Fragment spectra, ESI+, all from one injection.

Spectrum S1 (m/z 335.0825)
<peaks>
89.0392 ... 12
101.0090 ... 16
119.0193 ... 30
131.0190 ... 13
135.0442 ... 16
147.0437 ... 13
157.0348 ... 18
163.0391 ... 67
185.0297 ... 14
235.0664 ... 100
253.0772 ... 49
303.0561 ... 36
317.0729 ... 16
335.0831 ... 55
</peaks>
Losses from the precursor: H2O to 317.0729, CH4O to 303.0561. By mass alone: 89.0392 C7H5+. Energy setting: 27.5.

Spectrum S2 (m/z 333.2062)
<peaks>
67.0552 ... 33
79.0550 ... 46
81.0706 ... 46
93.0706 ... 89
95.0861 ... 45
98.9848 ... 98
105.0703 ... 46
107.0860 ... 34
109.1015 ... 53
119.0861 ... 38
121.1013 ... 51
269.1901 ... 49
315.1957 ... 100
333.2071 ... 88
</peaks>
Losses from the precursor: H2O to 315.1957, CH2O2 + H2O to 269.1901. By mass alone: 121.1013 C9H13+, 119.0861 C9H11+, 109.1015 C8H13+, 107.0860 C8H11+, 105.0703 C8H9+, 95.0861 C7H11+, 93.0706 C7H9+. Energy setting: 27.5.

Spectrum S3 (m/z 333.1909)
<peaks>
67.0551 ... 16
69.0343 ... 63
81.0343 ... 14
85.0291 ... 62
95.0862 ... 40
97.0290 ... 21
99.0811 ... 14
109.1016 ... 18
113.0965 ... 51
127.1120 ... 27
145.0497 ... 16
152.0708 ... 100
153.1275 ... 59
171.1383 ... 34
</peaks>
The ion is C16H29O7+. Estimated probability 1.00. Energy setting: 27.5.
Peak assignments: 171.1383 = C10H19O2+ (C6H10O5 lost); 153.1275 = C10H17O+ (C6H12O6 lost); 145.0497 = C6H9O4+ (C10H20O3 lost); 127.1120 = C8H15O+; 113.0965 = C7H13O+; 109.1016 = C8H13+; 99.0811 = C6H11O+; 97.0290 = C5H5O2+; 95.0862 = C7H11+; 85.0291 = C4H5O2+; 81.0343 = C5H5O+; 69.0343 = C4H5O+; 67.0551 = C5H7+

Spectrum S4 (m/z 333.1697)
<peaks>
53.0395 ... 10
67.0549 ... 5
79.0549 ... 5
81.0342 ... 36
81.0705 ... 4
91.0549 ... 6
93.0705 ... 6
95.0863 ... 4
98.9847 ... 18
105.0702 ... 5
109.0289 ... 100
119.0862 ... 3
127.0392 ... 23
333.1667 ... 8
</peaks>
C19H25O5+; most likely C19H24O5 as [M+H]+. No structure assigned. Estimated probability 0.84. Energy setting: 27.5.
Peak assignments: 333.1667 = C19H25O5+ (precursor); 127.0392 = C6H7O3+; 109.0289 = C6H5O2+; 105.0702 = C8H9+; 93.0705 = C7H9+; 91.0549 = C7H7+; 81.0705 = C6H9+; 81.0342 = C5H5O+; 79.0549 = C6H7+; 67.0549 = C5H7+; 53.0395 = C4H5+

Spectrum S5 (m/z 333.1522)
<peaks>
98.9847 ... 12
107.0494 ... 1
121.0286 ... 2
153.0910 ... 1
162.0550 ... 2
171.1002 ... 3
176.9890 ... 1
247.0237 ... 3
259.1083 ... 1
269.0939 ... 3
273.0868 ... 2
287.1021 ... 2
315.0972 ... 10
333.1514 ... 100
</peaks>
Losses from the precursor: C6H10O5 to 171.1002. By mass alone: 107.0494 C7H7O+. Energy setting: 27.5.

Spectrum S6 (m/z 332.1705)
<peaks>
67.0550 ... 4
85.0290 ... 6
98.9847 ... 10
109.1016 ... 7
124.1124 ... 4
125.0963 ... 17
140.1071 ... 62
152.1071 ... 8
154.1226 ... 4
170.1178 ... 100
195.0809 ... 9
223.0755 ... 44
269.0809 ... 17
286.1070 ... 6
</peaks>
Tentative composition C15H26NO7+. Estimated probability 0.81. Energy setting: 27.5.
Peak assignments: 170.1178 = C9H16NO2+ (C6H10O5 lost); 154.1226 = C9H16NO+ (C6H10O6 lost); 152.1071 = C9H14NO+ (C6H12O6 lost); 140.1071 = C8H14NO+ (C7H12O6 lost); 125.0963 = C8H13O+; 124.1124 = C8H14N+; 109.1016 = C8H13+; 85.0290 = C4H5O2+; 67.0550 = C5H7+

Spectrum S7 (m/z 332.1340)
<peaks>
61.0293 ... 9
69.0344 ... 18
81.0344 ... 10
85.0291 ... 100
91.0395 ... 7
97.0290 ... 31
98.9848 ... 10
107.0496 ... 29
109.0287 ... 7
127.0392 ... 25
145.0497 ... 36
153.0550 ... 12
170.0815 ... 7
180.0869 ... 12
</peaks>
Tentatively O=C(O)Cc1ccc(OC2OC(CO)C(O)C(O)C2O)cc1 or a related isomer (C14H18O8, [M+NH4]+). Likely class: Organooxygen compounds. Estimated probability 0.50. Energy setting: 27.5.
Candidates for C14H18O8 [M+NH4]+, with the chance of each: O=C(O)Cc1ccc(OC2OC(CO)C(O)C(O)C2O)cc1 25%; O=C(Cc1ccc(O)cc1)OC1OC(CO)C(O)C(O)C1O (in silico) 5%; 2-Hydroxyphenylacetic acid O-b-glucoside, O=C(O)Cc1ccccc1OC1OC(CO)C(O)C(O)C1O 4%; Mandelic acid O-Glucopyranoside, O=C(O)C(OC1OC(CO)C(O)C(O)C1O)c1ccccc1 4%; not listed 62%
Peak assignments: 180.0869 = C6H14NO5+ (C8H8O3 lost); 170.0815 = C8H12NO3+ (C6H10O5 lost); 153.0550 = C8H9O3+ (C6H13NO5 lost); 145.0497 = C6H9O4+ (C8H13NO4 lost); 127.0392 = C6H7O3+; 109.0287 = C6H5O2+; 107.0496 = C7H7O+; 97.0290 = C5H5O2+; 91.0395 = C3H7O3+; 85.0291 = C4H5O2+; 81.0344 = C5H5O+; 69.0344 = C4H5O+; 61.0293 = C2H5O2+

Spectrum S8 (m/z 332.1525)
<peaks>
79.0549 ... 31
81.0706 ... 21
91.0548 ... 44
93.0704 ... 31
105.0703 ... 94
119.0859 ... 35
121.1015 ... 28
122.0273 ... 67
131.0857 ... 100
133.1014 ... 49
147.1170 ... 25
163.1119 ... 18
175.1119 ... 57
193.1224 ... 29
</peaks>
C15H26NO5S+; most likely C15H25NO5S as [M+H]+. No structure assigned. Estimated probability 0.75. Energy setting: 27.5.
Peak assignments: 193.1224 = C12H17O2+ (C3H9NO3S lost); 175.1119 = C12H15O+ (C3H11NO4S lost); 163.1119 = C11H15O+ (C4H11NO4S lost); 147.1170 = C11H15+ (C4H11NO5S lost); 133.1014 = C10H13+ (C5H13NO5S lost); 131.0857 = C10H11+; 122.0273 = C3H8NO2S+; 121.1015 = C9H13+; 119.0859 = C9H11+; 105.0703 = C8H9+; 93.0704 = C7H9+; 91.0548 = C7H7+; 81.0706 = C6H9+; 79.0549 = C6H7+

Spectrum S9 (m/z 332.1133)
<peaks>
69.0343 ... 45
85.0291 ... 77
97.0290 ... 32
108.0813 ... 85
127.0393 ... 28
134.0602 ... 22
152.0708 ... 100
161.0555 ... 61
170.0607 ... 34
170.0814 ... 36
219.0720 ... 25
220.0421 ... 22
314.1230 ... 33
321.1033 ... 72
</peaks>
Tentative composition C17H18NO6+. Estimated probability 0.57. Energy setting: 27.5.
Peak assignments: 170.0814 = C8H12NO3+ (C9H6O3 lost); 170.0607 = C11H8NO+ (C6H10O5 lost); 152.0708 = C8H10NO2+ (C9H8O4 lost); 134.0602 = C8H8NO+ (C9H10O5 lost); 127.0393 = C6H7O3+; 108.0813 = C7H10N+; 97.0290 = C5H5O2+; 85.0291 = C4H5O2+; 69.0343 = C4H5O+

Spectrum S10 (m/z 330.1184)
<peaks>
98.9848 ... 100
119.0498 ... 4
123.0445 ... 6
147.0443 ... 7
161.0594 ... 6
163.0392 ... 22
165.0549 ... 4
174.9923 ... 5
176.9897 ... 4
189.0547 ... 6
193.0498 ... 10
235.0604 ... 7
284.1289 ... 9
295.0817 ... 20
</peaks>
C14H20NO8+; most likely C14H16O8 as [M+NH4]+. No structure assigned. Much of the strong signal is not assigned to this ion. Energy setting: 27.5.

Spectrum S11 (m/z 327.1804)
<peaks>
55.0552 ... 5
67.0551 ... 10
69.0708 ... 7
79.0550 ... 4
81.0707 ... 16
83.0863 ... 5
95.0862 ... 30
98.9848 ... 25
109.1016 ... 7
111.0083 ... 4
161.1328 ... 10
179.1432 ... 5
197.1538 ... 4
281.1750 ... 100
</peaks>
C17H27O6+; most likely C17H26O6 as [M+H]+. No structure assigned. Estimated probability 0.90. Energy setting: 27.5.
Candidates for C17H26O6 [M+H]+, with the chance of each: O=C(O)C(O)CCCCCCCCCCc1cc(O)cc(=O)o1 (in silico) 10%; not listed 90%
Peak assignments: 281.1750 = C16H25O4+ (CH2O2 lost); 179.1432 = C12H19O+ (C5H8O5 lost); 161.1328 = C12H17+ (C5H10O6 lost); 109.1016 = C8H13+; 95.0862 = C7H11+; 83.0863 = C6H11+; 81.0707 = C6H9+; 69.0708 = C5H9+; 67.0551 = C5H7+; 55.0552 = C4H7+

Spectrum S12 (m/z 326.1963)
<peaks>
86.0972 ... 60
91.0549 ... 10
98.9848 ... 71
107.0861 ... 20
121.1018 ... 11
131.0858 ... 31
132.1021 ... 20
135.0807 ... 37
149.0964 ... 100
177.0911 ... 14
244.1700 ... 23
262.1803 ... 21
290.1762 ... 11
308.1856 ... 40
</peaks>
C17H28NO5+; most likely C17H27NO5 as [M+H]+. No structure assigned. Estimated probability 0.89. Energy setting: 27.5.
Peak assignments: 308.1856 = C17H26NO4+ (H2O lost); 290.1762 = C17H24NO3+ (2 H2O lost); 262.1803 = C16H24NO2+ (CH2O2 + H2O lost); 244.1700 = C16H22NO+ (CH6O4 lost); 177.0911 = C11H13O2+ (C6H15NO3 lost); 149.0964 = C10H13O+ (C7H15NO4 lost); 135.0807 = C9H11O+ (C8H17NO4 lost); 132.1021 = C6H14NO2+ (C11H14O3 lost); 131.0858 = C10H11+ (C7H17NO5 lost); 121.1018 = C9H13+; 107.0861 = C8H11+; 91.0549 = C7H7+; 86.0972 = C5H12N+

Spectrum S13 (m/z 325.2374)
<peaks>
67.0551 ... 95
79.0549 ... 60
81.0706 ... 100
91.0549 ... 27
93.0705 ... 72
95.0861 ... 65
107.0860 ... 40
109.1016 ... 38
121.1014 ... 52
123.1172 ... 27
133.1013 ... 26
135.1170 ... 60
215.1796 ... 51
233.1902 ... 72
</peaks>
Likely the lipid MG 16:3 (C19H32O4, [M+H]+). Estimated probability 0.86. Energy setting: 27.5.
Peak assignments: 233.1902 = C16H25O+ (C3H8O3 lost); 215.1796 = C16H23+ (C3H10O4 lost); 135.1170 = C10H15+ (C9H18O4 lost); 133.1013 = C10H13+ (C9H20O4 lost); 123.1172 = C9H15+; 121.1014 = C9H13+; 109.1016 = C8H13+; 107.0860 = C8H11+; 95.0861 = C7H11+; 93.0705 = C7H9+; 91.0549 = C7H7+; 81.0706 = C6H9+; 79.0549 = C6H7+; 67.0551 = C5H7+

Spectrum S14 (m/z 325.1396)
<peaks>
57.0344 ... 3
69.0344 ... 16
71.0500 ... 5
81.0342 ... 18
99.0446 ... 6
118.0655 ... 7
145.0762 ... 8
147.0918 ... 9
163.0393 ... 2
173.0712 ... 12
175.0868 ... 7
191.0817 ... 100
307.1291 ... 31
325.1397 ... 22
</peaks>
[M+H]+ of C15H20N2O6, probably Quinoxalinedione + 2Methyl +, Cc1cc2[nH]c(=O)c(=O)n(CC(O)C(O)C(O)CO)c2cc1C. Likely class: Diazanaphthalenes. Estimated probability 0.83. Energy setting: 27.5.
Candidates for C15H20N2O6 [M+H]+, with the chance of each: Quinoxalinedione + 2Methyl +, Cc1cc2[nH]c(=O)c(=O)n(CC(O)C(O)C(O)CO)c2cc1C 83%; not listed 17%
Peak assignments: 325.1397 = C15H21N2O6+ (precursor); 307.1291 = C15H19N2O5+ (H2O lost); 191.0817 = C10H11N2O2+ (*n1c(=O)c(=O)[nH]c2cc(C)c(C)cc21); 175.0868 = C10H11N2O+ (C5H10O5 lost); 173.0712 = C10H9N2O+ (C5H12O5 lost); 147.0918 = C9H11N2+ (C6H10O6 lost); 145.0762 = C9H9N2+ (C6H12O6 lost); 118.0655 = C8H8N+; 99.0446 = C5H7O2+; 81.0342 = C5H5O+; 71.0500 = C4H7O+; 69.0344 = C4H5O+

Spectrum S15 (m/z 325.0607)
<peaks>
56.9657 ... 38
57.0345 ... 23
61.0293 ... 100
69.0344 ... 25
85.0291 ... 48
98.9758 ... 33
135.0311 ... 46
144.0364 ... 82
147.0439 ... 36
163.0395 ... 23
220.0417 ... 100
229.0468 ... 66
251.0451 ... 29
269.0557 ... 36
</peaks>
By mass alone: 85.0291 C4H5O2+. Energy setting: 27.5.

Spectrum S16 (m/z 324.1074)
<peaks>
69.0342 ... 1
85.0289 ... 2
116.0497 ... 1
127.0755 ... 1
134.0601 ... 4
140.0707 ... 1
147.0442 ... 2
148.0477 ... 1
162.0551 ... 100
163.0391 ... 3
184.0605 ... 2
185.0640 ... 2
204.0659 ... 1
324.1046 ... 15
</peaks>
C15H18NO7+; most likely C15H17NO7 as [M+H]+. No structure assigned. Estimated probability 0.88. Energy setting: 27.5.
Peak assignments: 162.0551 = C9H8NO2+ (C6H10O5 lost)

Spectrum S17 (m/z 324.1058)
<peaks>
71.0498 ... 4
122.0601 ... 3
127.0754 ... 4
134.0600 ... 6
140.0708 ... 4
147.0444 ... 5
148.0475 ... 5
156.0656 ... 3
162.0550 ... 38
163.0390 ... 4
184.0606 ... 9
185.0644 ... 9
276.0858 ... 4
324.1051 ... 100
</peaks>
By mass alone: 156.0656 C7H10NO3+, 140.0708 C7H10NO2+, 127.0754 C7H11O2+, 122.0601 C7H8NO+. Ranked ion formulas (unconfirmed): C19H18NO2S+ (55% of fragment height); C13H19NNaO7+ (62% of fragment height). Energy setting: 27.5.

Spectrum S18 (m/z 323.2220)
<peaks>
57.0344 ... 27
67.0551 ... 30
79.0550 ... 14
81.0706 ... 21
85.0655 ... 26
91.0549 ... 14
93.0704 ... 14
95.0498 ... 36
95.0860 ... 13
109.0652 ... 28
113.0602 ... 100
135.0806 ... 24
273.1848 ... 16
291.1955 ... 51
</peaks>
A weak lead: FA 18:4;O2 methyl ester, C19H30O4, [M+H]+. Estimated probability 0.54. Energy setting: 27.5.
Peak assignments: 291.1955 = C18H27O3+ (CH4O lost); 273.1848 = C18H25O2+ (CH6O2 lost); 135.0806 = C9H11O+ (C10H20O3 lost); 113.0602 = C6H9O2+; 109.0652 = C7H9O+; 95.0860 = C7H11+; 95.0498 = C6H7O+; 93.0704 = C7H9+; 91.0549 = C7H7+; 85.0655 = C5H9O+; 81.0706 = C6H9+; 79.0550 = C6H7+; 67.0551 = C5H7+; 57.0344 = C3H5O+

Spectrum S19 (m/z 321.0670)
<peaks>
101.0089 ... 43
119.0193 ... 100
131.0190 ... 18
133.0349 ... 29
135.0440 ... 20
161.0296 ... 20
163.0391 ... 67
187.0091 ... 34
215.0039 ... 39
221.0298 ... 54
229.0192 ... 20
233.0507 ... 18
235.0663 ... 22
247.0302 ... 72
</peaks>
Losses from the precursor: C3H2O3 to 235.0663. Energy setting: 27.5.

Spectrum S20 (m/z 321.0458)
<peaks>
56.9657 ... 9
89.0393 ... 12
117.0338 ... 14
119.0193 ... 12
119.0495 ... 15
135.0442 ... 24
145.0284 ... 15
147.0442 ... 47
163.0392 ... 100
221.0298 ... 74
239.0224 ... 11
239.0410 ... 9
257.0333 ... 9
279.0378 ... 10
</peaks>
By mass alone: 89.0393 C7H5+. Ranked ion formulas (unconfirmed): C11H13O11+ (69% of fragment height). Energy setting: 27.5.

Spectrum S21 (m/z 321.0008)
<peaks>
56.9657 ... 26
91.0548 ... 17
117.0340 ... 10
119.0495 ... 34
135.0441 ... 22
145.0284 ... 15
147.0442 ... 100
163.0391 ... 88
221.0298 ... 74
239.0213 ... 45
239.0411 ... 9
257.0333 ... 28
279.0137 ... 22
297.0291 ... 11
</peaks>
By mass alone: 91.0548 C7H7+. Ranked ion formulas (unconfirmed): C12H10KO8+ (57% of fragment height); C11H10ClO9+ (52% of fragment height). Energy setting: 27.5.

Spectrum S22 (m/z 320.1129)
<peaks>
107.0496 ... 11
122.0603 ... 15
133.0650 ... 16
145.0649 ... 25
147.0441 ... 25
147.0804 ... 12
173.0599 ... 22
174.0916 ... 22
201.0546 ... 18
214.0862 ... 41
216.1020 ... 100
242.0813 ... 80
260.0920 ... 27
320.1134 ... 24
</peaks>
Tentative composition C16H18NO6+. Estimated probability 0.77. Energy setting: 27.5.
Peak assignments: 320.1134 = C16H18NO6+ (precursor); 260.0920 = C14H14NO4+ (C2H4O2 lost); 242.0813 = C14H12NO3+ (C2H6O3 lost); 216.1020 = C13H14NO2+ (C3H4O4 lost); 214.0862 = C13H12NO2+ (C3H6O4 lost); 201.0546 = C12H9O3+ (C4H9NO3 lost); 174.0916 = C11H12NO+ (C5H6O5 lost); 173.0599 = C11H9O2+ (C5H9NO4 lost); 147.0804 = C10H11O+ (C6H7NO5 lost); 147.0441 = C9H7O2+ (C7H11NO4 lost); 145.0649 = C10H9O+ (C6H9NO5 lost); 133.0650 = C9H9O+ (C7H9NO5 lost); 122.0603 = C7H8NO+ (C9H10O5 lost); 107.0496 = C7H7O+

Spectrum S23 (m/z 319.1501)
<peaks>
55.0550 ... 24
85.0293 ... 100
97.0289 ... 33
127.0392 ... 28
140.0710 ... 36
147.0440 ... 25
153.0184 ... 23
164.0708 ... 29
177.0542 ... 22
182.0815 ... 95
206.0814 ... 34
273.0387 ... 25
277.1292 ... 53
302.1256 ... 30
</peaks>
C13H23N2O7+; most likely C13H19NO7 as [M+NH4]+. No structure assigned. Estimated probability 0.76. Energy setting: 27.5.
Candidates for C13H19NO7 [M+NH4]+, with the chance of each: CCC1=C(C)C(=O)N(C2OC(CO)C(O)C(O)C2O)C1=O 32%; COc1ccc(NC2OC(CO)C(O)C(O)C2O)c(O)c1 5%; not listed 63%
Peak assignments: 277.1292 = C12H21O7+ (CH2N2 lost); 206.0814 = C11H12NO3+ (C2H11NO4 lost); 182.0815 = C9H12NO3+ (C4H11NO4 lost); 177.0542 = C10H9O3+ (C3H14N2O4 lost); 164.0708 = C9H10NO2+ (C4H13NO5 lost); 153.0184 = C7H5O4+ (C6H18N2O3 lost); 147.0440 = C9H7O2+ (C4H16N2O5 lost); 140.0710 = C7H10NO2+ (C6H13NO5 lost); 127.0392 = C6H7O3+ (C7H16N2O4 lost); 97.0289 = C5H5O2+; 85.0293 = C4H5O2+; 55.0550 = C4H7+

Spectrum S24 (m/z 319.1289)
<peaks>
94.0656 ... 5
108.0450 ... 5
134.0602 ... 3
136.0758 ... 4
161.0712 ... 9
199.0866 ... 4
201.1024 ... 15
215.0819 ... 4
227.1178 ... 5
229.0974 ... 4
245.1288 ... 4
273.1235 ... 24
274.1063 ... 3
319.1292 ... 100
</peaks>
Tentative composition C16H19N2O5+. The call may need more than this one scan. Estimated probability 0.57. Energy setting: 27.5.
Candidates for C16H18N2O5 [M+H]+, with the chance of each: C=CC1=C(C)C(=O)NC1(O)C=C1NC(=O)C(CCC(=O)O)=C1C 10%; C=CC1=C(C)C(=O)NC1=CC1(O)NC(=O)C(CCC(=O)O)=C1C 4%; C=CC1=C(C)C(O)(C=C2NC(=O)C(CCC(=O)O)=C2C)NC1=O 3%; not listed 83%
Peak assignments: 319.1292 = C16H19N2O5+ (precursor); 273.1235 = C15H17N2O3+ (CH2O2 lost); 245.1288 = C14H17N2O2+ (C2H2O3 lost); 229.0974 = C13H13N2O2+ (C3H6O3 lost); 227.1178 = C14H15N2O+ (C2H4O4 lost); 215.0819 = C12H11N2O2+ (C4H8O3 lost); 201.1024 = C12H13N2O+ (C4H6O4 lost); 199.0866 = C12H11N2O+ (C4H8O4 lost); 161.0712 = C9H9N2O+ (C7H10O4 lost); 136.0758 = C8H10NO+ (C8H9NO4 lost); 134.0602 = C8H8NO+ (C8H11NO4 lost); 108.0450 = C6H6NO+; 94.0656 = C6H8N+

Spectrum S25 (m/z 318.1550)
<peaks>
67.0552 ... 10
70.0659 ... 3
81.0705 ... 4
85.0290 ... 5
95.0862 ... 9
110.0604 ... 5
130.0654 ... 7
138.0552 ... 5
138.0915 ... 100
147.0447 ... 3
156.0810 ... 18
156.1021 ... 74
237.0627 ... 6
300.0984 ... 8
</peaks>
C14H24NO7+; most likely C14H23NO7 as [M+H]+. No structure assigned. Estimated probability 0.83. Energy setting: 27.5.
Peak assignments: 156.1021 = C8H14NO2+ (C6H10O5 lost); 156.0810 = C11H10N+ (C3H14O7 lost); 138.0915 = C8H12NO+ (C6H12O6 lost); 138.0552 = C7H8NO2+ (C7H16O5 lost); 130.0654 = C9H8N+ (C5H16O7 lost); 110.0604 = C6H8NO+; 95.0862 = C7H11+; 85.0290 = C4H5O2+; 67.0552 = C5H7+

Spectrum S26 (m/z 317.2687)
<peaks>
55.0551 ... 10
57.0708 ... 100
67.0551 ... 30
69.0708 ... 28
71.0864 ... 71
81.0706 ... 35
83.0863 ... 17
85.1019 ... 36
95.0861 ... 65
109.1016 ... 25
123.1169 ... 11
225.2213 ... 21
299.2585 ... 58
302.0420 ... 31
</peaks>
A weak lead: MG 15:0, C18H36O4, [M+H]+. Estimated probability 0.67. Energy setting: 27.5.
Peak assignments: 299.2585 = C18H35O3+ (H2O lost); 225.2213 = C15H29O+ (C3H8O3 lost); 123.1169 = C9H15+ (C9H22O4 lost); 109.1016 = C8H13+; 95.0861 = C7H11+; 85.1019 = C6H13+; 83.0863 = C6H11+; 81.0706 = C6H9+; 71.0864 = C5H11+; 69.0708 = C5H9+; 67.0551 = C5H7+; 57.0708 = C4H9+; 55.0551 = C4H7+

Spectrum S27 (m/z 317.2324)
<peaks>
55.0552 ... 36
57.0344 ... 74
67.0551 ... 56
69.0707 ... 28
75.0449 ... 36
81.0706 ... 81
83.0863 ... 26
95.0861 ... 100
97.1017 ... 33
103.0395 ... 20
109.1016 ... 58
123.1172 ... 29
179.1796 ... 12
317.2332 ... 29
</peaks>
A weak lead: MG 14:1;O, C17H32O5, [M+H]+. Estimated probability 0.50. Energy setting: 27.5.
Peak assignments: 317.2332 = C17H33O5+ (precursor); 179.1796 = C13H23+ (C4H10O5 lost); 123.1172 = C9H15+ (C8H18O5 lost); 109.1016 = C8H13+; 103.0395 = C4H7O3+; 97.1017 = C7H13+; 95.0861 = C7H11+; 83.0863 = C6H11+; 81.0706 = C6H9+; 75.0449 = C3H7O2+; 69.0707 = C5H9+; 67.0551 = C5H7+; 57.0344 = C3H5O+; 55.0552 = C4H7+

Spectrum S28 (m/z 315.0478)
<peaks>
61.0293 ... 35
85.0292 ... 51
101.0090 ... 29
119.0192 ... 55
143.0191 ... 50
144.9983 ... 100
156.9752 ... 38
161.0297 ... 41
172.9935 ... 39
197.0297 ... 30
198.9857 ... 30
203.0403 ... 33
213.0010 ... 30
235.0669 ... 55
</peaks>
No confident match or formula. Energy setting: 27.5.

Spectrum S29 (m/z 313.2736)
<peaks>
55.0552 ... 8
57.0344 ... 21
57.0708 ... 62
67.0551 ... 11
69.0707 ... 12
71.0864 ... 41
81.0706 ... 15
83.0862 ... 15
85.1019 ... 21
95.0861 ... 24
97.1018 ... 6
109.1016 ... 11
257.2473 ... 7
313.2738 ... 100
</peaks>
Likely the lipid MG 16:0 (C19H38O4, [M+H-H2O]+). Estimated probability 0.84. Energy setting: 27.5.
Peak assignments: 313.2738 = C19H37O3+ (precursor); 257.2473 = C16H33O2+ (C3H4O lost); 109.1016 = C8H13+; 97.1018 = C7H13+; 95.0861 = C7H11+; 85.1019 = C6H13+; 83.0862 = C6H11+; 81.0706 = C6H9+; 71.0864 = C5H11+; 69.0707 = C5H9+; 67.0551 = C5H7+; 57.0708 = C4H9+; 57.0344 = C3H5O+; 55.0552 = C4H7+

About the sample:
Study organism: Nephrolepis auriculata
Acquired on: Q Exactive
Project: Reference metabolome of Nephrolepis auriculata, several tissues, redundant spectra removed
